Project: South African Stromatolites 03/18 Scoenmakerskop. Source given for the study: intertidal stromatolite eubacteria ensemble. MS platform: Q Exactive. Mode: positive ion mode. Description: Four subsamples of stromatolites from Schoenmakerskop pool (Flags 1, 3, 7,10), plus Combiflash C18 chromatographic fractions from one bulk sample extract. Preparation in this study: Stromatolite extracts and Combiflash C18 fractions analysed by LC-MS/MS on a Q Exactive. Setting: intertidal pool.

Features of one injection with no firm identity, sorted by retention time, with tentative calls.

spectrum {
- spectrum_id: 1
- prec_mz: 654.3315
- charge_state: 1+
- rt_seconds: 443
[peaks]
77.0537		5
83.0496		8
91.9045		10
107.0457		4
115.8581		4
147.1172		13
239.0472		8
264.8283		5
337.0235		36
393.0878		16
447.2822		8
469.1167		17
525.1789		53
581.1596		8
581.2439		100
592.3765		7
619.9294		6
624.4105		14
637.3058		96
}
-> [M+NH4]+ of C33H50O8P2; best candidate, uncertain: CC(C)(C)c1ccc(OP2(=O)OCC3(CO2)COP(=O)(Oc2ccc(C(C)(C)C)cc2C(C)(C)C)OC3)c(C(C)(C)C)c1. (p = 0.65).
Peak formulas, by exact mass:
83.0496 = C5H7O+
147.1172 = C11H15+
239.0472 = C11H12O4P+
337.0235 = C11H15O8P2+
393.0878 = C15H23O8P2+
469.1167 = C21H27O8P2+
525.1789 = C25H35O8P2+
581.2439 = C29H43O8P2+ (loss of C4H11N)
637.3058 = C33H51O8P2+ (loss of NH3)
Structure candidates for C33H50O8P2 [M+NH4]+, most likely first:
CC(C)(C)c1ccc(OP2(=O)OCC3(CO2)COP(=O)(Oc2ccc(C(C)(C)C)cc2C(C)(C)C)OC3)c(C(C)(C)C)c1 0.65
something else 0.35

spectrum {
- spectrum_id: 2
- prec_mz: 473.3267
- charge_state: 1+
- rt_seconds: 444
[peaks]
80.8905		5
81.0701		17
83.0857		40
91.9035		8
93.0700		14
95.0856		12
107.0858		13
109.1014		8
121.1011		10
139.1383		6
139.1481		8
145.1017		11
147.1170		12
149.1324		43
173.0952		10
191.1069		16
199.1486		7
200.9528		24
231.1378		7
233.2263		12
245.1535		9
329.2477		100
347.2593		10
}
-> Likely formula C29H44O5 ([M+H]+, ion C29H45O5+). (p = 0.72).
Peak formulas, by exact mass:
81.0701 = C6H9+
83.0857 = C6H11+
93.0700 = C7H9+
95.0856 = C7H11+
107.0858 = C8H11+
109.1014 = C8H13+
121.1011 = C9H13+
139.1481 = C10H19+
145.1017 = C11H13+
147.1170 = C11H15+
149.1324 = C11H17+
191.1069 = C12H15O2+
199.1486 = C15H19+
231.1378 = C15H19O2+
233.2263 = C17H29+
245.1535 = C16H21O2+
329.2477 = C22H33O2+
347.2593 = C22H35O3+

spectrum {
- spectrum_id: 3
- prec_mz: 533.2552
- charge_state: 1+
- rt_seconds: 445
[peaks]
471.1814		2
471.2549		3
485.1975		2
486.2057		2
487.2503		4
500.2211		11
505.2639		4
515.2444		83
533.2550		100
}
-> Likely formula C33H32N4O3 ([M+H]+, ion C33H33N4O3+). Likely class: Tetrapyrroles and derivatives. (p = 0.81).
Peak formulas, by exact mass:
487.2503 = C32H31N4O+ (loss of CH2O2)
500.2211 = C32H28N4O2+•
515.2444 = C33H31N4O2+ (loss of H2O)
533.2550 = C33H33N4O3+ precursor

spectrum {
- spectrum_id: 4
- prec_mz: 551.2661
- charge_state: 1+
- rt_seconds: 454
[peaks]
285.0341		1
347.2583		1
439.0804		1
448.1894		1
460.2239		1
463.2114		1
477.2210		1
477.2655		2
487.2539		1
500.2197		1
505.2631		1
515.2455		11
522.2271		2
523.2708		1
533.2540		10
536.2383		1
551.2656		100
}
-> Best ion formula, uncertain: C33H35N4O4+. Another ion of the same compound would help confirm this. (p = 0.76).
Peak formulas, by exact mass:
460.2239 = C27H30N3O4+ (loss of C6H5N)
477.2655 = C31H33N4O+ (loss of C2H2O3)
515.2455 = C33H31N4O2+ (loss of 2 H2O)
522.2271 = C31H30N4O4+•
523.2708 = C32H35N4O3+ (loss of CO)
533.2540 = C33H33N4O3+ (loss of H2O)
551.2656 = C33H35N4O4+ precursor

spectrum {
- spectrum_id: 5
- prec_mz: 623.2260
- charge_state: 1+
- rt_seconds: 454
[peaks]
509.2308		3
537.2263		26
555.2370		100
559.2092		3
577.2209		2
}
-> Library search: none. Ranked ion formulas (unconfirmed): C30H40O12P+ (score 0.86, explains 87%); C23H40N2NaO16+ (score 0.14, explains 87%). If right, neutral C30H39O12P, [M+H]+. Precursor loses C3H2O3 to 537.2263.

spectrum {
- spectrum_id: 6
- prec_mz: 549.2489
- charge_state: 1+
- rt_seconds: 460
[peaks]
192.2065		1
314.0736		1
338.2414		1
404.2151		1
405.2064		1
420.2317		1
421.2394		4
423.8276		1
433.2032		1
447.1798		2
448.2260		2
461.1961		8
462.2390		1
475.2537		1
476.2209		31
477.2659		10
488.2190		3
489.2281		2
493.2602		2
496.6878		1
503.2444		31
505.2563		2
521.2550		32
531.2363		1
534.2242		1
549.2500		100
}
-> Best ion formula, uncertain: C33H33N4O4+. This scan alone may not settle the call. (p = 0.81).
Peak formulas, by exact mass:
477.2659 = C31H33N4O+ (loss of C2O3)
489.2281 = C31H29N4O2+ (loss of C2H4O2)
493.2602 = C31H33N4O2+ (loss of C2O2)
503.2444 = C32H31N4O2+ (loss of CH2O2)
521.2550 = C32H33N4O3+ (loss of CO)
549.2500 = C33H33N4O4+ precursor

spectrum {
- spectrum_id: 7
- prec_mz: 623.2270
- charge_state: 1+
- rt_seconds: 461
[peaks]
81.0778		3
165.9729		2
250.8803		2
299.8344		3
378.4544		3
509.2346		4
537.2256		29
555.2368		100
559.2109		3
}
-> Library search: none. Ranked ion formulas (unconfirmed): C35H36NaO9+ (score 0.24, explains 76%); C23H40N2NaO16+ (score 0.22, explains 76%). Precursor loses C3H2O3 to 537.2256.

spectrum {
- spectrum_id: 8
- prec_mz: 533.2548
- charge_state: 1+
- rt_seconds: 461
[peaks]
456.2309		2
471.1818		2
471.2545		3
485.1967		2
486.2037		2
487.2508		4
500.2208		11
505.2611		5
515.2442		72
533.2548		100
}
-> Likely formula C33H32N4O3 ([M+H]+, ion C33H33N4O3+). Likely class: Tetrapyrroles and derivatives. (p = 0.81).
Peak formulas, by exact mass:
471.2545 = C32H31N4+ (loss of CH2O3)
487.2508 = C32H31N4O+ (loss of CH2O2)
500.2208 = C32H28N4O2+•
505.2611 = C32H33N4O2+ (loss of CO)
515.2442 = C33H31N4O2+ (loss of H2O)
533.2548 = C33H33N4O3+ precursor

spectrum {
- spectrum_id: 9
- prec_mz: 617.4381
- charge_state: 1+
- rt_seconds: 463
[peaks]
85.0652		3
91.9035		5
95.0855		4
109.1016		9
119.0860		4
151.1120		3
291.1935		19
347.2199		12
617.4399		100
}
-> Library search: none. Ranked ion formulas (unconfirmed): C35H62NaO7+ (score 0.15, explains 89%). Fragments with one fitting formula: 151.1120 C10H15O+, 119.0860 C9H11+, 109.1016 C8H13+, 95.0855 C7H11+, 85.0652 C5H9O+.

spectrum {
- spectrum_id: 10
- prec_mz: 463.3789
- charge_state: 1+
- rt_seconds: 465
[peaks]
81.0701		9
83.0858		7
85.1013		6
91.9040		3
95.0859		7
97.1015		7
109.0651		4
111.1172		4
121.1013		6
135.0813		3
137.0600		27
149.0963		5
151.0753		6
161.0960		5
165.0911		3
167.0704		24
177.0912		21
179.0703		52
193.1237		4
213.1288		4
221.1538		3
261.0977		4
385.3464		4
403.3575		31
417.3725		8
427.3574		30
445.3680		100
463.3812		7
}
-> Best ion formula, uncertain: C29H51O4+. This scan alone may not settle the call. (p = 0.73).
Peak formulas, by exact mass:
81.0701 = C6H9+
83.0858 = C6H11+
85.1013 = C6H13+
95.0859 = C7H11+
97.1015 = C7H13+
121.1013 = C9H13+
137.0600 = C8H9O2+
149.0963 = C10H13O+
151.0753 = C9H11O2+
161.0960 = C11H13O+
167.0704 = C9H11O3+
177.0912 = C11H13O2+
179.0703 = C10H11O3+
403.3575 = C27H47O2+ (loss of C2H4O2)
417.3725 = C28H49O2+ (loss of CH2O2)
427.3574 = C29H47O2+ (loss of 2 H2O)
445.3680 = C29H49O3+ (loss of H2O)
463.3812 = C29H51O4+ precursor

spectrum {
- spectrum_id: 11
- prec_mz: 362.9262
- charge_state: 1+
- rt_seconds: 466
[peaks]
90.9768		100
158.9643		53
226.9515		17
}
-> Probably not a sample metabolite as such: salt cluster ion, C5H5O10Na6+. (p = 0.94)

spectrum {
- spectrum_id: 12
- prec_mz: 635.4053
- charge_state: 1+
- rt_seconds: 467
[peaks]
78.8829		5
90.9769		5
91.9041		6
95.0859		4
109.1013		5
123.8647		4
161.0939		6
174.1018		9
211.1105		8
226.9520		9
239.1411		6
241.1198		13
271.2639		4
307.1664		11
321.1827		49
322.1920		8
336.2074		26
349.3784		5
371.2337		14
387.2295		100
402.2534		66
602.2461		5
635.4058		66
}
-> Best ion formula, uncertain: C41H56NaO4+. Another ion of the same compound would help confirm this. (p = 0.73).
Peak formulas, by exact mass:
95.0859 = C7H11+
109.1013 = C8H13+
161.0939 = C9H14NaO+
211.1105 = C13H16NaO+
239.1411 = C15H20NaO+
241.1198 = C14H18NaO2+
271.2639 = C17H35O2+
307.1664 = C19H24NaO2+
321.1827 = C20H26NaO2+
336.2074 = C21H29NaO2+•
371.2337 = C25H32NaO+
387.2295 = C25H32NaO2+
402.2534 = C26H35NaO2+•
635.4058 = C41H56NaO4+ precursor

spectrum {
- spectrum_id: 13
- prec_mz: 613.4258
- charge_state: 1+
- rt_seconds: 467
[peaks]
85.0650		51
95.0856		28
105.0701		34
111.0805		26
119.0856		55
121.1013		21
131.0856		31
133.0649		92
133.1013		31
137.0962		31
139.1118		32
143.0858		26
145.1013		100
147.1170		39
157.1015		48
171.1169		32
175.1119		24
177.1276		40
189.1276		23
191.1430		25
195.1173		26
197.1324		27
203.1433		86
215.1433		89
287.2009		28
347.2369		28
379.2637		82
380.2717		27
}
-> Best ion formula, uncertain: C41H57O4+. (p = 0.80).
Peak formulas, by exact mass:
85.0650 = C5H9O+
95.0856 = C7H11+
105.0701 = C8H9+
111.0805 = C7H11O+
119.0856 = C9H11+
121.1013 = C9H13+
131.0856 = C10H11+
133.0649 = C9H9O+
133.1013 = C10H13+
137.0962 = C9H13O+
139.1118 = C9H15O+
143.0858 = C11H11+
145.1013 = C11H13+
147.1170 = C11H15+
157.1015 = C12H13+
171.1169 = C13H15+
175.1119 = C12H15O+
177.1276 = C12H17O+
189.1276 = C13H17O+
191.1430 = C13H19O+
195.1173 = C15H15+
197.1324 = C15H17+
203.1433 = C14H19O+
215.1433 = C15H19O+
287.2009 = C19H27O2+
347.2369 = C25H31O+
379.2637 = C26H35O2+
380.2717 = C26H36O2+•

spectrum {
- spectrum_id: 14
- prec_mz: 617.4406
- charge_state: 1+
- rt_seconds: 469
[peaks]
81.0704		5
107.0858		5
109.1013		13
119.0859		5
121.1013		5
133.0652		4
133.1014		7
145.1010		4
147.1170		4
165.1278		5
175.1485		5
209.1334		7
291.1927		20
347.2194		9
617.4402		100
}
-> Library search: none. Ranked ion formulas (unconfirmed): C35H62NaO7+ (score 0.14, explains 100%). Fragments with one fitting formula: 165.1278 C11H17O+, 147.1170 C11H15+, 145.1010 C11H13+, 133.1014 C10H13+, 121.1013 C9H13+, 119.0859 C9H11+, 109.1013 C8H13+, 107.0858 C8H11+, 81.0704 C6H9+.

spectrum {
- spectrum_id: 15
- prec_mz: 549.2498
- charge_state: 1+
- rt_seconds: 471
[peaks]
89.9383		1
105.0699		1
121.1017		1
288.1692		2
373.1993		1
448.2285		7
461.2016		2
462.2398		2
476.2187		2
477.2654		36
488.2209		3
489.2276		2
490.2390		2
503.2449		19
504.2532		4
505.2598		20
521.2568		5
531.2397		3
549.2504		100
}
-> Best ion formula, uncertain: C33H33N4O4+. (p = 0.58).
Peak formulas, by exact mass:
121.1017 = C9H13+
448.2285 = C31H30NO2+
477.2654 = C31H33N4O+ (loss of C2O3)
489.2276 = C31H29N4O2+ (loss of C2H4O2)
503.2449 = C32H31N4O2+ (loss of CH2O2)
504.2532 = C32H32N4O2+•
505.2598 = C32H33N4O2+ (loss of CO2)
521.2568 = C32H33N4O3+ (loss of CO)
531.2397 = C33H31N4O3+ (loss of H2O)
549.2504 = C33H33N4O4+ precursor
Structure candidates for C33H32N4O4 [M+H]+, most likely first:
C=Cc1c(C)c2cc3nc4c5c6[nH]c(cc7nc(cc1[nH]2)C(C)=C7CC)c(C)c6C(=O)OC5(O)C(=O)CCC4C3C 0.09
C=CC1=C(C)c2cc3[nH]c(c4c5[nH]c(cc6nc(cc1n2)C(C)=C6CC)c(C)c5C(=O)OC4=O)C(CCC=O)C3C (in silico) 0.05
something else 0.86

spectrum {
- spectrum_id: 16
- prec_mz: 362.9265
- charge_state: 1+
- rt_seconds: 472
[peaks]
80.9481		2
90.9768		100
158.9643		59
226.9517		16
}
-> Probably not a sample metabolite as such: salt cluster ion, C5H5O10Na6+. (p = 0.94)

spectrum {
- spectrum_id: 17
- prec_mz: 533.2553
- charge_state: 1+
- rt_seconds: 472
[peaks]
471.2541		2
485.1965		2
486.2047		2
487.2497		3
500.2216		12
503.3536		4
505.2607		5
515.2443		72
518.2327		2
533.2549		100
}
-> Likely formula C33H32N4O3 ([M+H]+, ion C33H33N4O3+). (p = 0.81).
Peak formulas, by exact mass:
487.2497 = C32H31N4O+ (loss of CH2O2)
500.2216 = C32H28N4O2+•
505.2607 = C32H33N4O2+ (loss of CO)
515.2443 = C33H31N4O2+ (loss of H2O)
533.2549 = C33H33N4O3+ precursor

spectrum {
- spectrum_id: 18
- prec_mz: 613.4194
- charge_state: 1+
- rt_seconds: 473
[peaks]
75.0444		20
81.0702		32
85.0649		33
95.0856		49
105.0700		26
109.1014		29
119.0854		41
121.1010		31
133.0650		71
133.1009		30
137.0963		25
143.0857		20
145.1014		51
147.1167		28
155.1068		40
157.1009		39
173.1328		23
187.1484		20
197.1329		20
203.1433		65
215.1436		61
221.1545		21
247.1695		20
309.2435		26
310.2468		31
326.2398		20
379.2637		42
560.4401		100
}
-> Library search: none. Formula: undetermined. Fragments with one fitting formula: 173.1328 C13H17+, 157.1009 C12H13+, 155.1068 C9H15O2+, 147.1167 C11H15+, 145.1014 C11H13+, 143.0857 C11H11+, 137.0963 C9H13O+, 133.1009 C10H13+, 121.1010 C9H13+, 119.0854 C9H11+, 109.1014 C8H13+, 105.0700 C8H9+, 95.0856 C7H11+, 85.0649 C5H9O+, 81.0702 C6H9+, 75.0444 C3H7O2+.

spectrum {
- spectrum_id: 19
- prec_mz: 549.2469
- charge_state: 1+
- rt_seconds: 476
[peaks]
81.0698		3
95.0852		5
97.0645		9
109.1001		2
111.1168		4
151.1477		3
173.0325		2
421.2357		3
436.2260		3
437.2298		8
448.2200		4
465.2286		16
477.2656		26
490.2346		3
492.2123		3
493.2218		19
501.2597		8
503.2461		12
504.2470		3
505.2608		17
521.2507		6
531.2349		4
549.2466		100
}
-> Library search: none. Formula: undetermined. Precursor loses H2O to 531.2349, CO to 521.2507. Fragments with one fitting formula: 151.1477 C11H19+, 111.1168 C8H15+, 95.0852 C7H11+, 81.0698 C6H9+.
